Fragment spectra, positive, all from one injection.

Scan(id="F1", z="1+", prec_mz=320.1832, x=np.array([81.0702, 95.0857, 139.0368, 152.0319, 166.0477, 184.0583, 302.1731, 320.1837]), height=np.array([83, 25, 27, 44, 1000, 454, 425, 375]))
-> Best ion formula, uncertain: C16H27NNaO4+. Confidence 0.69. Retention 6.1 min.
Structure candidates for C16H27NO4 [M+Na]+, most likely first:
  CC(C)=CCCC(C)=CCNC(CCCC(=O)O)C(=O)O (in silico), p=10%
  CCCCCC=CC=CCNC(CCCC(=O)O)C(=O)O (in silico), p=4%
  none of these, p=86%
Peak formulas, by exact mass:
  81.0702 C6H9+
  152.0319 C5H7NNaO3+
  166.0477 C6H9NNaO3+
  184.0583 C6H11NNaO4+
  302.1731 C16H25NNaO3+
  320.1837 precursor

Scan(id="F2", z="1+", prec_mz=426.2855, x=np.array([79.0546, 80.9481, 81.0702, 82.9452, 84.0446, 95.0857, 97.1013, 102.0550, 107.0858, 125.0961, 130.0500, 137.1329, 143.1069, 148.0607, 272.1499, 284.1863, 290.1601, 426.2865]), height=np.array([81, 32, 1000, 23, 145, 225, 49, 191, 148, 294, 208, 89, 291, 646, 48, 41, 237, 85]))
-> Ion C23H40NO6+, likely [M+H]+ of C23H39NO6; structure open. Confidence 0.74. Retention 6.5 min.
Peak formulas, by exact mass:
  79.0546 C6H7+
  81.0702 C6H9+
  84.0446 C4H6NO+
  95.0857 C7H11+
  97.1013 C7H13+
  102.0550 C4H8NO2+
  107.0858 C8H11+
  125.0961 C8H13O+
  137.1329 C10H17+
  143.1069 C8H15O2+
  148.0607 C5H10NO4+
  272.1499 C13H22NO5+
  284.1863 C15H26NO4+
  290.1601 C13H24NO6+
  426.2865 precursor

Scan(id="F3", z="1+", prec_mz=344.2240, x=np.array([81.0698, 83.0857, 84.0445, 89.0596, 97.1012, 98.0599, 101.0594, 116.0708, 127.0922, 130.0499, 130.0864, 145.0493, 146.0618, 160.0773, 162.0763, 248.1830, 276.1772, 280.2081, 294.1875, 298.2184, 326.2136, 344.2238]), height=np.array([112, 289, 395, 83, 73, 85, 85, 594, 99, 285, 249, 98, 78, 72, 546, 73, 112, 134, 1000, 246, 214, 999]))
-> Neutral losses: H2O to 326.2136, CH2O2 to 298.2184, CH2O2 + H2O to 280.2081. Fragments with one fitting formula: 130.0864 C6H12NO2+, 116.0708 C5H10NO2+, 98.0599 C5H8NO+, 97.1012 C7H13+, 89.0596 C4H9O2+, 84.0445 C4H6NO+, 83.0857 C6H11+, 81.0698 C6H9+. No confident formula. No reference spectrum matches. Retention 5.9 min.

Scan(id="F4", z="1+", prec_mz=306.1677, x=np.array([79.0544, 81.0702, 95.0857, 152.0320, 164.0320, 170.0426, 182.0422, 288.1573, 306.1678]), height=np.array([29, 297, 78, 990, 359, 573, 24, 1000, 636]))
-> Likely N-geranyl-L-glutamic acid, CC(C)=CCCC(C)=CCNC(CCC(=O)O)C(=O)O (C15H25NO4, [M+Na]+). Likely class: Carboxylic acids and derivatives. Confidence 0.78. Retention 5.7 min.
Structure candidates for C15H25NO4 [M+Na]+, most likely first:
  N-geranyl-L-glutamic acid, CC(C)=CCCC(C)=CCNC(CCC(=O)O)C(=O)O, p=78%
  CCCCCC=CC=CCNC(CCC(=O)O)C(=O)O, p=16%
  none of these, p=6%
Peak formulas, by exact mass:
  81.0702 C6H9+
  95.0857 C7H11+
  152.0320 C5H7NNaO3+
  164.0320 C6H7NNaO3+
  170.0426 C5H9NNaO4+
  288.1573 C15H23NNaO3+
  306.1678 precursor

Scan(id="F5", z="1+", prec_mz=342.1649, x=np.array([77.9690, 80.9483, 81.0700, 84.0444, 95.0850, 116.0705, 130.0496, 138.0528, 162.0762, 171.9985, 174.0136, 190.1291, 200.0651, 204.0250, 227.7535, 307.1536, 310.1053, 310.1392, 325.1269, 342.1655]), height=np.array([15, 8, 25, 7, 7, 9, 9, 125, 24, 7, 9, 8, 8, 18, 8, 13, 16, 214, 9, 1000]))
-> Neutral losses: CH4O to 310.1392. Fragments with one fitting formula: 81.0700 C6H9+. No confident formula. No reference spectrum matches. Retention 6.2 min.

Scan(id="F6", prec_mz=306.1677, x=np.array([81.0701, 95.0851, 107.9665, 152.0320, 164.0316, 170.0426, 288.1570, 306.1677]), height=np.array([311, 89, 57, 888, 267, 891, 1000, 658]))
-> Likely N-geranyl-L-glutamic acid, CC(C)=CCCC(C)=CCNC(CCC(=O)O)C(=O)O (C15H25NO4, [M+Na]+). Likely class: Carboxylic acids and derivatives. Confidence 0.78. Retention 6.0 min.
Structure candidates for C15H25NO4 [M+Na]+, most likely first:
  N-geranyl-L-glutamic acid, CC(C)=CCCC(C)=CCNC(CCC(=O)O)C(=O)O, p=78%
  CCCCCC=CC=CCNC(CCC(=O)O)C(=O)O, p=16%
  none of these, p=6%
Peak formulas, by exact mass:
  81.0701 C6H9+
  95.0851 C7H11+
  152.0320 C5H7NNaO3+
  164.0316 C6H7NNaO3+
  170.0426 C5H9NNaO4+
  288.1570 C15H23NNaO3+
  306.1677 precursor

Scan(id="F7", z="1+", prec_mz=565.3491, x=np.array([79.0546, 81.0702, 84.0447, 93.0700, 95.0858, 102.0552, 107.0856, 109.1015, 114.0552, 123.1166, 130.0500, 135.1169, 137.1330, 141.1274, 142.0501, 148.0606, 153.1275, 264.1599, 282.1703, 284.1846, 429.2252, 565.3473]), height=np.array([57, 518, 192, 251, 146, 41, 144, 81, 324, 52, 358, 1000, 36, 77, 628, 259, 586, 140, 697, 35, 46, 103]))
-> Ion C30H49N2O8+, likely [M+H]+ of C30H48N2O8; structure open. Confidence 0.85. Retention 6.6 min.
Peak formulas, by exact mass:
  79.0546 C6H7+
  81.0702 C6H9+
  84.0447 C4H6NO+
  93.0700 C7H9+
  95.0858 C7H11+
  102.0552 C4H8NO2+
  107.0856 C8H11+
  109.1015 C8H13+
  114.0552 C5H8NO2+
  123.1166 C9H15+
  135.1169 C10H15+
  141.1274 C9H17O+
  148.0606 C5H10NO4+
  153.1275 C10H17O+
  264.1599 C15H22NO3+
  282.1703 C15H24NO4+
  429.2252 C20H33N2O8+
  565.3473 precursor

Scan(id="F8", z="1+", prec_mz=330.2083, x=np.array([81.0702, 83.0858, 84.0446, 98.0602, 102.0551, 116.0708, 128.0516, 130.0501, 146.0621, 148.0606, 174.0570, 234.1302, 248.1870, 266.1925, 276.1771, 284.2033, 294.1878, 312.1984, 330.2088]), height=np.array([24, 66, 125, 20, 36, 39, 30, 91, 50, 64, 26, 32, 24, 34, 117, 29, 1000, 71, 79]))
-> Neutral losses: 2 H2O to 294.1878, 3 H2O to 276.1771. Fragments with one fitting formula: 84.0446 C4H6NO+, 83.0858 C6H11+. No confident formula. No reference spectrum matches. Retention 5.3 min.

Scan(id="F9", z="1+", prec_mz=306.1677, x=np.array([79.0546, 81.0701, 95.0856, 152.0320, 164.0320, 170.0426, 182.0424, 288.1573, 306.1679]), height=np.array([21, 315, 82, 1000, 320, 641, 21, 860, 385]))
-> Likely N-geranyl-L-glutamic acid, CC(C)=CCCC(C)=CCNC(CCC(=O)O)C(=O)O (C15H25NO4, [M+Na]+). Likely class: Carboxylic acids and derivatives. Confidence 0.78. Retention 5.5 min.
Structure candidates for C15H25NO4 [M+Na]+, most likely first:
  N-geranyl-L-glutamic acid, CC(C)=CCCC(C)=CCNC(CCC(=O)O)C(=O)O, p=78%
  CCCCCC=CC=CCNC(CCC(=O)O)C(=O)O, p=16%
  none of these, p=6%
Peak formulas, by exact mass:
  81.0701 C6H9+
  95.0856 C7H11+
  152.0320 C5H7NNaO3+
  164.0320 C6H7NNaO3+
  170.0426 C5H9NNaO4+
  288.1573 C15H23NNaO3+
  306.1679 precursor

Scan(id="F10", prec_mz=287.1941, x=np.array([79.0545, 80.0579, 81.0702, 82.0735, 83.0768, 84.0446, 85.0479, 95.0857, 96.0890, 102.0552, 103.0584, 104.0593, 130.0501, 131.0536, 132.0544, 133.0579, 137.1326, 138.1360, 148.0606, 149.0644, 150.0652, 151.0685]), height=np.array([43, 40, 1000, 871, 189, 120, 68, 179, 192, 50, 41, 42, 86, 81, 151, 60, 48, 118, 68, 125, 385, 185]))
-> Fragments with one fitting formula: 84.0446 C4H6NO+, 81.0702 C6H9+. No confident formula. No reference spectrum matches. Retention 5.5 min.

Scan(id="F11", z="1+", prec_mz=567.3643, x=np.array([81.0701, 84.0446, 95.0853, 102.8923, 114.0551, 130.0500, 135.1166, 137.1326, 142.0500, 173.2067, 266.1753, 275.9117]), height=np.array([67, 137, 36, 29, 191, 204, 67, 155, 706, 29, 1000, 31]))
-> Best ion formula, uncertain: C30H51N2O8+. Confidence 0.68. Retention 5.3 min.
Peak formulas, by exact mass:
  81.0701 C6H9+
  84.0446 C4H6NO+
  114.0551 C5H8NO2+
  135.1166 C10H15+
  137.1326 C10H17+
  266.1753 C15H24NO3+

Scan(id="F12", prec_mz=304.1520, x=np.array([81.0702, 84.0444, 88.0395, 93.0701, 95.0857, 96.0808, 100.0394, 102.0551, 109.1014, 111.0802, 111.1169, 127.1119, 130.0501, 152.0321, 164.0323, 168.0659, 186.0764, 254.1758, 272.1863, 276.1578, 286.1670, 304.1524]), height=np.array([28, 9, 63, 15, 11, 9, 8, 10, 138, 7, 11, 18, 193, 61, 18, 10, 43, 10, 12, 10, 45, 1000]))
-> Best ion formula, uncertain: C15H23NNaO4+. Confidence 0.54. Retention 5.3 min.
Peak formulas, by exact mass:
  81.0702 C6H9+
  84.0444 C4H6NO+
  88.0395 C3H6NO2+
  93.0701 C7H9+
  95.0857 C7H11+
  96.0808 C6H10N+
  100.0394 C4H6NO2+
  102.0551 C4H8NO2+
  109.1014 C8H13+
  111.1169 C8H15+
  127.1119 C8H15O+
  152.0321 C5H7NNaO3+
  164.0323 C6H7NNaO3+
  168.0659 C8H10NO3+
  186.0764 C8H12NO4+
  276.1578 C14H23NNaO3+
  304.1524 precursor

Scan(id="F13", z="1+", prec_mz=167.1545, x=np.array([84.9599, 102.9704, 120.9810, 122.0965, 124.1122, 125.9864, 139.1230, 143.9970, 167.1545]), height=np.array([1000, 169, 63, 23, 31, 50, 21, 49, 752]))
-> Best ion formula, uncertain: C10H19N2+. The call may need more than this one scan. Some main peaks are unassigned, so the spectrum may be mixed. Retention 6.6 min.

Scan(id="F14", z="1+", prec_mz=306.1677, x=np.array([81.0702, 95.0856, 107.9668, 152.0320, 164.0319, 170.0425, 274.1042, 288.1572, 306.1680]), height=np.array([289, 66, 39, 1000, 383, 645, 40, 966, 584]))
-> Likely N-geranyl-L-glutamic acid, CC(C)=CCCC(C)=CCNC(CCC(=O)O)C(=O)O (C15H25NO4, [M+Na]+). Likely class: Carboxylic acids and derivatives. Confidence 0.78. Retention 5.8 min.
Structure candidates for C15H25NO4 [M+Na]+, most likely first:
  N-geranyl-L-glutamic acid, CC(C)=CCCC(C)=CCNC(CCC(=O)O)C(=O)O, p=78%
  CCCCCC=CC=CCNC(CCC(=O)O)C(=O)O, p=16%
  none of these, p=6%
Peak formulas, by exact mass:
  81.0702 C6H9+
  95.0856 C7H11+
  152.0320 C5H7NNaO3+
  164.0319 C6H7NNaO3+
  170.0425 C5H9NNaO4+
  288.1572 C15H23NNaO3+
  306.1680 precursor

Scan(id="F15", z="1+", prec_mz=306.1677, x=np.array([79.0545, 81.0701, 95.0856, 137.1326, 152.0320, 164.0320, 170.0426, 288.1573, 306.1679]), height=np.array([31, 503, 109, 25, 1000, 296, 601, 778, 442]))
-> Likely N-geranyl-L-glutamic acid, CC(C)=CCCC(C)=CCNC(CCC(=O)O)C(=O)O (C15H25NO4, [M+Na]+). Likely class: Carboxylic acids and derivatives. Confidence 0.78. Retention 5.4 min.
Structure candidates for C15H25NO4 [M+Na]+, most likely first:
  N-geranyl-L-glutamic acid, CC(C)=CCCC(C)=CCNC(CCC(=O)O)C(=O)O, p=78%
  CCCCCC=CC=CCNC(CCC(=O)O)C(=O)O, p=16%
  none of these, p=6%
Peak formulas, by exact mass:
  81.0701 C6H9+
  95.0856 C7H11+
  152.0320 C5H7NNaO3+
  164.0320 C6H7NNaO3+
  170.0426 C5H9NNaO4+
  288.1573 C15H23NNaO3+
  306.1679 precursor

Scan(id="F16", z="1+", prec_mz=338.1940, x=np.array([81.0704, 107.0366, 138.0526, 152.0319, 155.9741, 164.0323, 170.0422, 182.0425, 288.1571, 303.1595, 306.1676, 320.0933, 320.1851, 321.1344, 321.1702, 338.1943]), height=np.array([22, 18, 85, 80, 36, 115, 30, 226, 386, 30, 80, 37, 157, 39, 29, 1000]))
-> Neutral losses: CH4O to 306.1676. Fragments with one fitting formula: 81.0704 C6H9+. No confident formula. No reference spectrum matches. Retention 5.6 min.

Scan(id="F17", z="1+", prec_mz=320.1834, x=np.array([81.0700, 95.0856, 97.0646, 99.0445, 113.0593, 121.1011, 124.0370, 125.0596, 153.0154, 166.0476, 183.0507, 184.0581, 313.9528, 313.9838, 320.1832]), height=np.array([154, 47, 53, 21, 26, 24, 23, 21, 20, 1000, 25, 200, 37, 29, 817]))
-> Best ion formula, uncertain: C16H27NNaO4+. Confidence 0.69. Retention 5.7 min.
Structure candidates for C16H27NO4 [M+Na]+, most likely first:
  CC(C)=CCCC(C)=CCNC(CCCC(=O)O)C(=O)O (in silico), p=10%
  CCCCCC=CC=CCNC(CCCC(=O)O)C(=O)O (in silico), p=4%
  none of these, p=86%
Peak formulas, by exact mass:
  81.0700 C6H9+
  95.0856 C7H11+
  97.0646 C6H9O+
  166.0476 C6H9NNaO3+
  184.0581 C6H11NNaO4+
  320.1832 precursor

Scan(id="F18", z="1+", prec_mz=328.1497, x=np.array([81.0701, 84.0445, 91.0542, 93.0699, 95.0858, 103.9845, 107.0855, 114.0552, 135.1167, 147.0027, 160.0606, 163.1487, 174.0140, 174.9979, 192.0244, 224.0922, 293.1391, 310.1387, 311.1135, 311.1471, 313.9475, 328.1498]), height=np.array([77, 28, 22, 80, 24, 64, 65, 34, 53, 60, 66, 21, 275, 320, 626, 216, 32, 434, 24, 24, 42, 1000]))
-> Neutral losses: H2O to 310.1387. Fragments with one fitting formula: 160.0606 C6H10NO4+, 135.1167 C10H15+, 114.0552 C5H8NO2+, 107.0855 C8H11+, 93.0699 C7H9+, 81.0701 C6H9+. Tentative formulas, best first: C17H27ClNOS+ (score 0.13, explains 72%). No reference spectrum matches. Retention 5.7 min.

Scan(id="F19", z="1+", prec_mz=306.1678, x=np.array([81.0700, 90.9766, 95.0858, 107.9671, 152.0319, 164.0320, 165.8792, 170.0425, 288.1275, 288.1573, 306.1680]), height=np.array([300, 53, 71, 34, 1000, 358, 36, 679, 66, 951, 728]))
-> Likely N-geranyl-L-glutamic acid, CC(C)=CCCC(C)=CCNC(CCC(=O)O)C(=O)O (C15H25NO4, [M+Na]+). Likely class: Carboxylic acids and derivatives. Confidence 0.78. Retention 5.9 min.
Structure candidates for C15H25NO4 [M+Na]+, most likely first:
  N-geranyl-L-glutamic acid, CC(C)=CCCC(C)=CCNC(CCC(=O)O)C(=O)O, p=78%
  CCCCCC=CC=CCNC(CCC(=O)O)C(=O)O, p=16%
  none of these, p=6%
Peak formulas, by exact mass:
  81.0700 C6H9+
  95.0858 C7H11+
  152.0319 C5H7NNaO3+
  164.0320 C6H7NNaO3+
  170.0425 C5H9NNaO4+
  288.1573 C15H23NNaO3+
  306.1680 precursor

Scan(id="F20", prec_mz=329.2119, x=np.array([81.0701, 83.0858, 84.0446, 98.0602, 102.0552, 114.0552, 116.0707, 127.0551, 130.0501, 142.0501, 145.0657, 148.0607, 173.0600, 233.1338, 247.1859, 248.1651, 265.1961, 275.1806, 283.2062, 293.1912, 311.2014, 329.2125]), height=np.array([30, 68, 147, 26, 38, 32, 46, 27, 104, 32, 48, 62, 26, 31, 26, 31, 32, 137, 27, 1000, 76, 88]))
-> Neutral losses: 2 H2O to 293.1912, 3 H2O to 275.1806. Fragments with one fitting formula: 84.0446 C4H6NO+, 83.0858 C6H11+. No confident formula. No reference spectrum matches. Retention 5.2 min.

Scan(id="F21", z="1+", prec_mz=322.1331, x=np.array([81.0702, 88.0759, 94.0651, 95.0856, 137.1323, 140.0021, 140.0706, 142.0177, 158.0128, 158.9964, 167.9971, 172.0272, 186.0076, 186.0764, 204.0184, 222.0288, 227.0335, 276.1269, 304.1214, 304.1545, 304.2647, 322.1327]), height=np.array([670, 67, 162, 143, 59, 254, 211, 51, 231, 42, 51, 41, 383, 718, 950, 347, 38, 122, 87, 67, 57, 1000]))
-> Neutral losses: CH2O2 to 276.1269. Fragments with one fitting formula: 140.0706 C7H10NO2+, 137.1323 C10H17+, 95.0856 C7H11+, 94.0651 C6H8N+, 88.0759 C4H10NO+, 81.0702 C6H9+. No confident formula. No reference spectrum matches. Retention 5.7 min.

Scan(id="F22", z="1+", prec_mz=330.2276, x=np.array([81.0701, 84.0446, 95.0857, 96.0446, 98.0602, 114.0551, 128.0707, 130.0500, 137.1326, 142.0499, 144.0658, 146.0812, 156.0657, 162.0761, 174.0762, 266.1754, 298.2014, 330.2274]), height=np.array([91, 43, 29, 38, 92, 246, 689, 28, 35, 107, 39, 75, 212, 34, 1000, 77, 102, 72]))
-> Ion C17H32NO5+, likely [M+H]+ of C17H31NO5; structure open. Likely class: Carboxylic acids and derivatives. Confidence 0.90. Retention 6.0 min.
Peak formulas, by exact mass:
  81.0701 C6H9+
  84.0446 C4H6NO+
  98.0602 C5H8NO+
  114.0551 C5H8NO2+
  128.0707 C6H10NO2+
  146.0812 C6H12NO3+
  156.0657 C7H10NO3+
  174.0762 C7H12NO4+
  266.1754 C15H24NO3+
  298.2014 C16H28NO4+
  330.2274 precursor

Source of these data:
Acquired on: Q Exactive
Study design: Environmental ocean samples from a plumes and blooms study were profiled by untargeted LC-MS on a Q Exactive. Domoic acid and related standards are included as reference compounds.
Material: L-NGG
Run type: standard
Method: Q Exactive LC-MS
Data set: 220420 PlumesBlooms EnvMetabOrbi
